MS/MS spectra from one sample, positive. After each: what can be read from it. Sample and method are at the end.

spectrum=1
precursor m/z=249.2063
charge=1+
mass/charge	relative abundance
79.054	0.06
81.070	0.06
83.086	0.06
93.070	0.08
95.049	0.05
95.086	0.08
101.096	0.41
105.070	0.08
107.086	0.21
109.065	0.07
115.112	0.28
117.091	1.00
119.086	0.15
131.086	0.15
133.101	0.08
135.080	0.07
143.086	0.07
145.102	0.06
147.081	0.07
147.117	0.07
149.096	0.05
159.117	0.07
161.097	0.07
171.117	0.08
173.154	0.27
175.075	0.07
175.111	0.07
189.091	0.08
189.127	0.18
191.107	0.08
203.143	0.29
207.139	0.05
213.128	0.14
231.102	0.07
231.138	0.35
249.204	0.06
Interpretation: Ion C13H29O4+, likely [M+H]+ of C13H28O4; structure open. RT 7.9 min.
Peak assignments: 79.054 = C6H7+; 81.070 = C6H9+; 83.086 = C6H11+; 93.070 = C7H9+; 95.049 = C6H7O+; 95.086 = C7H11+; 101.096 = C6H13O+; 105.070 = C8H9+; 107.086 = C8H11+; 109.065 = C7H9O+; 115.112 = C7H15O+; 117.091 = C6H13O2+; 119.086 = C9H11+; 133.101 = C10H13+; 147.117 = C11H15+; 173.154 = C10H21O2+; 249.204 = C13H29O4+ (precursor)

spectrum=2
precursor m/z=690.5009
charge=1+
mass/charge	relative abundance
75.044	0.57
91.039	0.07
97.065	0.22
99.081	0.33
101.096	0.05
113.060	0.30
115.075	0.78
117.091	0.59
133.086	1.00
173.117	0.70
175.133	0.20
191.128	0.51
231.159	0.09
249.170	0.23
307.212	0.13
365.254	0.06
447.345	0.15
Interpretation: Ion C33H72NO13+, likely [M+NH4]+ of C33H68O13; structure open. RT 8.2 min.
Peak assignments: 75.044 = C3H7O2+; 91.039 = C3H7O3+; 97.065 = C6H9O+; 99.081 = C6H11O+; 101.096 = C6H13O+; 113.060 = C6H9O2+; 115.075 = C6H11O2+; 117.091 = C6H13O2+; 133.086 = C6H13O3+; 173.117 = C9H17O3+; 175.133 = C9H19O3+; 191.128 = C9H19O4+; 231.159 = C12H23O4+; 249.170 = C12H25O5+; 307.212 = C15H31O6+; 365.254 = C18H37O7+

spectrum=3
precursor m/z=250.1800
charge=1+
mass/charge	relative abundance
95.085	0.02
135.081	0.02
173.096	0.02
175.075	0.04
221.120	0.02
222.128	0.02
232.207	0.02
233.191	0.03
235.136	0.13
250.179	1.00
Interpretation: Tentative composition C15H24NO2+. This scan alone may not settle the call. RT 8.2 min.

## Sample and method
Source given for the study: environmental samples
Mass spectrometer: Q Exactive
Study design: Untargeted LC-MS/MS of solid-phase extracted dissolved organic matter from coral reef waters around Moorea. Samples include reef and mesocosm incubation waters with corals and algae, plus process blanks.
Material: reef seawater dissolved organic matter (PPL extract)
Extract: solid-phase extraction (PPL)
Setting: coral reef, Moorea
Title: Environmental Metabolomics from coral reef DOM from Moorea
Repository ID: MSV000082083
